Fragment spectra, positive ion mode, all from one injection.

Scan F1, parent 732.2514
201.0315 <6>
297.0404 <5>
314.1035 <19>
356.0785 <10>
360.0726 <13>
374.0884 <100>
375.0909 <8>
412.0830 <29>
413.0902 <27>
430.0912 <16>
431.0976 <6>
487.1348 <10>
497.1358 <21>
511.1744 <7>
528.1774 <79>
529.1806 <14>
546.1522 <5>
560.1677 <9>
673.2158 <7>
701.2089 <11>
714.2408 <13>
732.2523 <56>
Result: Neutral losses: H2O to 714.2408, CH5N to 701.2089. It comes off at 0.6 min.

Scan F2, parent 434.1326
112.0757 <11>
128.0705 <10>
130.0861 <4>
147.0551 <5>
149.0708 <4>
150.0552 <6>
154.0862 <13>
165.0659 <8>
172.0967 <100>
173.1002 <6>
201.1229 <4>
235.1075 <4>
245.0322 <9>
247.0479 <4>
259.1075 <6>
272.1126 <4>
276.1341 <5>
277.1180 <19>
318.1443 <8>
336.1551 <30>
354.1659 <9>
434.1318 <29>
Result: Neutral losses: H3PO4 to 336.1551. Candidate ion formulas, none certain: C16H25N3O9P+ (92% of fragment height). The first would be C16H24N3O9P as [M+H]+. Assuming C16H25N3O9P+: fragment formulas: 354.1659 C16H24N3O6+, 336.1551 C16H22N3O5+, 277.1180 C14H17N2O4+, 276.1341 C14H18N3O3+, 272.1126 C12H18NO6+, 259.1075 C14H15N2O3+, 247.0479 C8H12N2O5P+, 245.0322 C8H10N2O5P+, 235.1075 C12H15N2O3+, 172.0967 C8H14NO3+, 165.0659 C8H9N2O2+, 154.0862 C8H12NO2+, 150.0552 C8H8NO2+, 147.0551 C8H7N2O+, 128.0705 C6H10NO2+, 112.0757 C6H10NO+. It comes off at 0.6 min.

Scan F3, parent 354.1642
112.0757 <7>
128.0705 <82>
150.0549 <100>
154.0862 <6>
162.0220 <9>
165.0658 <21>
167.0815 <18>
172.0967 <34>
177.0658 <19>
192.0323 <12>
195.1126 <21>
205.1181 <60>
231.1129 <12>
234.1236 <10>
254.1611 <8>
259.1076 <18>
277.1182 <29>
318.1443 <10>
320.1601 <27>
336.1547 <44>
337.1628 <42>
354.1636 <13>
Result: Ion formula probably C16H24N3O6+. (p = 0.79). It comes off at 0.7 min.
Peaks: m/z 112.0757 C6H10NO+; m/z 128.0705 C6H10NO2+; m/z 150.0549 C8H8NO2+; m/z 154.0862 C8H12NO2+; m/z 165.0658 C8H9N2O2+ (C8H15NO4 lost); m/z 167.0815 C8H11N2O2+ (C8H13NO4 lost); m/z 172.0967 C8H14NO3+ (C8H10N2O3 lost); m/z 177.0658 C9H9N2O2+ (C7H15NO4 lost); m/z 195.1126 C10H15N2O2+ (C6H9NO4 lost); m/z 205.1181 C8H17N2O4+ (C8H7NO2 lost); m/z 231.1129 C13H15N2O2+ (C3H9NO4 lost); m/z 234.1236 C12H16N3O2+ (C4H8O4 lost); m/z 259.1076 C14H15N2O3+ (C2H9NO3 lost); m/z 277.1182 C14H17N2O4+ (C2H7NO2 lost); m/z 318.1443 C16H20N3O4+ (2 H2O lost); m/z 336.1547 C16H22N3O5+ (H2O lost); m/z 337.1628 C16H23N3O5+•; m/z 354.1636 precursor

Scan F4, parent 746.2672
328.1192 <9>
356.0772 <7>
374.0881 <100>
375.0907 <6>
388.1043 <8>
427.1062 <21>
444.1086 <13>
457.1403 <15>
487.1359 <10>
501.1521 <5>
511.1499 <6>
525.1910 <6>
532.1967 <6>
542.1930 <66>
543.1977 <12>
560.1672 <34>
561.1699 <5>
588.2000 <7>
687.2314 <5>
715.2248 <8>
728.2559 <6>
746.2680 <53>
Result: No annotation. It comes off at 1.0 min.

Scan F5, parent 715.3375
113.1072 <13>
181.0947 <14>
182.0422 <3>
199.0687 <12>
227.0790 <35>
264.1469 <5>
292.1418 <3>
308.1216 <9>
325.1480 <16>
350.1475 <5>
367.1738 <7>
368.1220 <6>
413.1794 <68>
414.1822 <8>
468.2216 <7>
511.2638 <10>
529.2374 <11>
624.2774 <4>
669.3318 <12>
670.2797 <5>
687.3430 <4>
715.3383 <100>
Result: Neutral losses: CH2O2 to 669.3318. By mass alone: 113.1072 C6H13N2+. It comes off at 1.6 min.

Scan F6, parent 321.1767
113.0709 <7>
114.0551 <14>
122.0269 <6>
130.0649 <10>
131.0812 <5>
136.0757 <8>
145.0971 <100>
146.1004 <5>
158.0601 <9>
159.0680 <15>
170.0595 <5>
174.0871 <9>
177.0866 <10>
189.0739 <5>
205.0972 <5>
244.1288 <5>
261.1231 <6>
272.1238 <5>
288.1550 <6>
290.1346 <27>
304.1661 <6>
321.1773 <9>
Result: Neutral losses: CH5N to 290.1346. By mass alone: 174.0871 C6H12N3O3+, 145.0971 C6H13N2O2+, 114.0551 C5H8NO2+, 113.0709 C5H9N2O+. Candidate ion formulas, none certain: C12H25N4O6+ (85% of fragment height). It comes off at 1.6 min.

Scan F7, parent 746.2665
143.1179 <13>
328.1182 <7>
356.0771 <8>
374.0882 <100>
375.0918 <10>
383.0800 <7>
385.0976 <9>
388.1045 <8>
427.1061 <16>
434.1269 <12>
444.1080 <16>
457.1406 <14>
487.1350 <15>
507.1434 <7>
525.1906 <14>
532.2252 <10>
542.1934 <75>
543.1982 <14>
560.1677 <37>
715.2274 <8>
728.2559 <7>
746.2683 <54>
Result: No annotation. It comes off at 1.7 min.

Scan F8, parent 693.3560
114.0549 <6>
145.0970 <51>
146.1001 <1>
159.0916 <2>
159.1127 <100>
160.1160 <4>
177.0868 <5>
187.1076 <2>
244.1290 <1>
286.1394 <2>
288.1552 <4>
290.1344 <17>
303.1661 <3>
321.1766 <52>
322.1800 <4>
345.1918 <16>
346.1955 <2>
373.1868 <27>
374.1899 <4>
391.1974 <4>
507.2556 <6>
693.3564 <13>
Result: By mass alone: 145.0970 C6H13N2O2+, 114.0549 C5H8NO2+. It comes off at 1.7 min.

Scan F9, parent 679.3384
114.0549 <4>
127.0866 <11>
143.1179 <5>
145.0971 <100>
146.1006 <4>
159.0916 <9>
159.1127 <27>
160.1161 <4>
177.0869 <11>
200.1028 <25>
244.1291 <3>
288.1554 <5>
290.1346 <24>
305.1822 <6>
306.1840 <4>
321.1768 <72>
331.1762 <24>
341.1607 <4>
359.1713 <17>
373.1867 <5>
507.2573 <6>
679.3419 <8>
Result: By mass alone: 159.0916 C10H11N2+, 145.0971 C6H13N2O2+. Candidate ion formulas, none certain: C29H51N4O14+ (95% of fragment height). It comes off at 1.8 min.

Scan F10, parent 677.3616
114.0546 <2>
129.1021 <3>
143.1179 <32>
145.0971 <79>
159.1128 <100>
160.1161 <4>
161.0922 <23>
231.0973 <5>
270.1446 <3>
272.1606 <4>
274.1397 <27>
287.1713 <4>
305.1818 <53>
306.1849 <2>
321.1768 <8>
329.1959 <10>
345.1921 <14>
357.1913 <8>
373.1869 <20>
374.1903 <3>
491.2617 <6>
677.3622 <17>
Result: By mass alone: 161.0922 C6H13N2O3+, 145.0971 C6H13N2O2+. It comes off at 1.8 min.

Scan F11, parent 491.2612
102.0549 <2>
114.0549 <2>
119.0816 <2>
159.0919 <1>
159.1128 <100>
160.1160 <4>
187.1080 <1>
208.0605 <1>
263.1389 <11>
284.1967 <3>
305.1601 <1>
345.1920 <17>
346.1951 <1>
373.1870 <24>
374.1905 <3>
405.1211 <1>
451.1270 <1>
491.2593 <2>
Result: Ion formula probably C23H35N6O6+. Another ion of the same compound would help confirm this. (p = 0.54). It comes off at 2.3 min.
Peaks: m/z 159.1128 C7H15N2O2+; m/z 263.1389 C14H19N2O3+; m/z 345.1920 C18H25N4O3+ (C5H10N2O3 lost); m/z 373.1870 C19H25N4O4+ (C4H10N2O2 lost); m/z 491.2593 precursor

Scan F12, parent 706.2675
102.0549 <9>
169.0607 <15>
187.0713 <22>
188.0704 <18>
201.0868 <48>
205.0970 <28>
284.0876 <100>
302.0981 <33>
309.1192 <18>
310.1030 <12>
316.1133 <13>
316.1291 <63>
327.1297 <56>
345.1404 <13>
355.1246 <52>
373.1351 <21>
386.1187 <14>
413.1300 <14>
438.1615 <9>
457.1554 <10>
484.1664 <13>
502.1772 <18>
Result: By mass alone: 169.0607 C7H9N2O3+, 102.0549 C4H8NO2+. It comes off at 2.3 min.

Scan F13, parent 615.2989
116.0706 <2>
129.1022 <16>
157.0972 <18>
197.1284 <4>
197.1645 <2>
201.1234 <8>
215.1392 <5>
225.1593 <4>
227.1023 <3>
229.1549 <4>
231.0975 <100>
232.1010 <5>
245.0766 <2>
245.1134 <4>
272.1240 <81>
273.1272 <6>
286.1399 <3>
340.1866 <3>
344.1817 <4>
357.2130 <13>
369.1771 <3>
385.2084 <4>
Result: Ion formula probably C31H43N4O9+. A better scan would help confirm this. (p = 0.65). It comes off at 2.4 min.
Peaks: m/z 129.1022 C6H13N2O+; m/z 157.0972 C7H13N2O2+; m/z 201.1234 C9H17N2O3+; m/z 215.1392 C10H19N2O3+; m/z 229.1549 C11H21N2O3+; m/z 231.0975 C9H15N2O5+; m/z 245.1134 C10H17N2O5+; m/z 272.1240 C11H18N3O5+; m/z 385.2084 C17H29N4O6+

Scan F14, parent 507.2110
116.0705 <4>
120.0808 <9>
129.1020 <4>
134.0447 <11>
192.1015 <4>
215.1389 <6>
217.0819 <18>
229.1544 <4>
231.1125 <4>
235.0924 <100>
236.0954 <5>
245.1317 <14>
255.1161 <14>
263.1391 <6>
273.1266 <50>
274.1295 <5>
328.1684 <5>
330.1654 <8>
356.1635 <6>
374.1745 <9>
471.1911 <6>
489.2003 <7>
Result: By mass alone: 120.0808 C8H10N+. Candidate ion formulas, none certain: C28H31N2O7+ (96% of fragment height). It comes off at 2.5 min.

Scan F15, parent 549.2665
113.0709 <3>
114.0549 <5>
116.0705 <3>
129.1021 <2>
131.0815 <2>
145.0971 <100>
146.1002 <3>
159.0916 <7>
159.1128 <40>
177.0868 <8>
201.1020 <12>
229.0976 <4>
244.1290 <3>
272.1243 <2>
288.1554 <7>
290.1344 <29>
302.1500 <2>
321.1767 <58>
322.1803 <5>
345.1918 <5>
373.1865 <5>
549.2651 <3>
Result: By mass alone: 159.0916 C10H11N2+, 145.0971 C6H13N2O2+, 114.0549 C5H8NO2+. Candidate ion formulas, none certain: C24H41N2O12+ (92% of fragment height); C25H37N6O8+ (97% of fragment height). It comes off at 2.5 min.

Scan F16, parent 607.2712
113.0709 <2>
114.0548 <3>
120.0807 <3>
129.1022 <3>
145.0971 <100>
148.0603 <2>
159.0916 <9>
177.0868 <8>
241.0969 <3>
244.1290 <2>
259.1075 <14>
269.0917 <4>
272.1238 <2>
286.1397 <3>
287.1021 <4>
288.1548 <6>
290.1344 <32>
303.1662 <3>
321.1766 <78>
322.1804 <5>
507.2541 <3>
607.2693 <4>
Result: By mass alone: 159.0916 C10H11N2+, 145.0971 C6H13N2O2+. It comes off at 2.5 min.

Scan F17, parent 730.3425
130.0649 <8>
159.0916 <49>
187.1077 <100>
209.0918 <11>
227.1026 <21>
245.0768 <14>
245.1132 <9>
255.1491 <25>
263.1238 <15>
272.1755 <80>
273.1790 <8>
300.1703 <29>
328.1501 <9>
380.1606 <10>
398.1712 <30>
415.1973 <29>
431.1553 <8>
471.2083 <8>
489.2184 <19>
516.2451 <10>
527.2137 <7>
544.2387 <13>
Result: Ion formula probably C34H48N7O11+. Another ion of the same compound would help confirm this. (p = 0.53). It comes off at 2.7 min.
Peaks: m/z 130.0649 C9H8N+; m/z 159.0916 C10H11N2+; m/z 187.1077 C8H15N2O3+; m/z 209.0918 C10H13N2O3+; m/z 227.1026 C10H15N2O4+; m/z 245.0768 C9H13N2O6+; m/z 255.1491 C16H19N2O+; m/z 272.1755 C16H22N3O+; m/z 300.1703 C17H22N3O2+; m/z 471.2083 C20H31N4O9+; m/z 527.2137 C26H31N4O8+

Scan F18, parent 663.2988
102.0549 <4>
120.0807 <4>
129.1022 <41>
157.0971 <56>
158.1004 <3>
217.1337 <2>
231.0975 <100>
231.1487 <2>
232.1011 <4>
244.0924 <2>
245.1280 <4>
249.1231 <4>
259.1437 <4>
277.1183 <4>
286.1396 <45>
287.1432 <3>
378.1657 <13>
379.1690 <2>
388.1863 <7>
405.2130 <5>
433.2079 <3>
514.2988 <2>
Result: Ion formula probably C30H43N6O11+. (p = 0.58). It comes off at 2.7 min.
Peaks: m/z 120.0807 C8H10N+; m/z 129.1022 C6H13N2O+; m/z 157.0971 C7H13N2O2+; m/z 231.0975 C9H15N2O5+; m/z 245.1280 C14H17N2O2+; m/z 249.1231 C13H17N2O3+; m/z 259.1437 C15H19N2O2+; m/z 286.1396 C12H20N3O5+; m/z 378.1657 C18H24N3O6+; m/z 388.1863 C20H26N3O5+

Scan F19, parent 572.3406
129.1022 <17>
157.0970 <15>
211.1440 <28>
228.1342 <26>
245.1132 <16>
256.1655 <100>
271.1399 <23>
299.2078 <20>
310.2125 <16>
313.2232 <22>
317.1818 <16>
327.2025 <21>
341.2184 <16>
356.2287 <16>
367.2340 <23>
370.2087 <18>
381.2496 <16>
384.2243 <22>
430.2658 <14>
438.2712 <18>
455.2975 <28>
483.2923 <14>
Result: Ion formula probably C25H46N7O8+. The call may need more than this one scan. (p = 0.79). It comes off at 2.7 min.
Peaks: m/z 129.1022 C6H13N2O+; m/z 157.0970 C7H13N2O2+; m/z 211.1440 C11H19N2O2+; m/z 228.1342 C10H18N3O3+; m/z 256.1655 C12H22N3O3+; m/z 299.2078 C14H27N4O3+; m/z 310.2125 C16H28N3O3+; m/z 313.2232 C15H29N4O3+; m/z 317.1818 C13H25N4O5+; m/z 370.2087 C16H28N5O5+; m/z 384.2243 C17H30N5O5+ (C8H16N2O3 lost); m/z 430.2658 C19H36N5O6+ (C6H10N2O2 lost); m/z 438.2712 C21H36N5O5+ (C4H10N2O3 lost); m/z 455.2975 C21H39N6O5+ (C4H7NO3 lost); m/z 483.2923 C22H39N6O6+ (C3H7NO2 lost)

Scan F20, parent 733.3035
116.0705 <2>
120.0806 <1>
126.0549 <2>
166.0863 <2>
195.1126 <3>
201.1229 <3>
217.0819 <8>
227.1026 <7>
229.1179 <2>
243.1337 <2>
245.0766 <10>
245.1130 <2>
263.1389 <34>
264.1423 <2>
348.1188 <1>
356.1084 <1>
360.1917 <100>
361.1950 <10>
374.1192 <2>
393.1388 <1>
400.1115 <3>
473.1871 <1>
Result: Candidate ion formulas, none certain: C32H49N2O17+ (97% of fragment height). It comes off at 2.7 min.

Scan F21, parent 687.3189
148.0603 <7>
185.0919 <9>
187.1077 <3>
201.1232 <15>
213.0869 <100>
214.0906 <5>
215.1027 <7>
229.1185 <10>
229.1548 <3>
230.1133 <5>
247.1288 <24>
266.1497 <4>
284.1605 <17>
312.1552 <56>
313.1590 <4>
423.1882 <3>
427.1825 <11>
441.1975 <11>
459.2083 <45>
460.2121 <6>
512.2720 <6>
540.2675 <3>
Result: Ion formula probably C29H47N6O13+. (p = 0.60). It comes off at 2.8 min.
Peaks: m/z 148.0603 C5H10NO4+; m/z 185.0919 C8H13N2O3+; m/z 201.1232 C9H17N2O3+; m/z 213.0869 C9H13N2O4+; m/z 215.1027 C9H15N2O4+; m/z 230.1133 C9H16N3O4+; m/z 247.1288 C10H19N2O5+; m/z 266.1497 C13H20N3O3+; m/z 284.1605 C13H22N3O4+; m/z 312.1552 C14H22N3O5+

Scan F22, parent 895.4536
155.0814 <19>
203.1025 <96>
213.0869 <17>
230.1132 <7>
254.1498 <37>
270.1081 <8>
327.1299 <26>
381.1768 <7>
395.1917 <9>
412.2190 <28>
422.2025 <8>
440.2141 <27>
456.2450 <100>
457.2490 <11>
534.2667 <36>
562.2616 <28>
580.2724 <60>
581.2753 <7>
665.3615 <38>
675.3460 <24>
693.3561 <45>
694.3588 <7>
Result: Ion formula probably C42H64N8NaO12+. Another ion of the same compound would help confirm this. (p = 0.58). It comes off at 2.9 min.
Peaks: m/z 155.0814 C7H11N2O2+; m/z 254.1498 C12H20N3O3+

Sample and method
Organism: Streptomyces sp.
MS platform: Q Exactive
Material: culture extract
Medium: ISP-2 agar
Time: 14 days
Extract: methanol
Method: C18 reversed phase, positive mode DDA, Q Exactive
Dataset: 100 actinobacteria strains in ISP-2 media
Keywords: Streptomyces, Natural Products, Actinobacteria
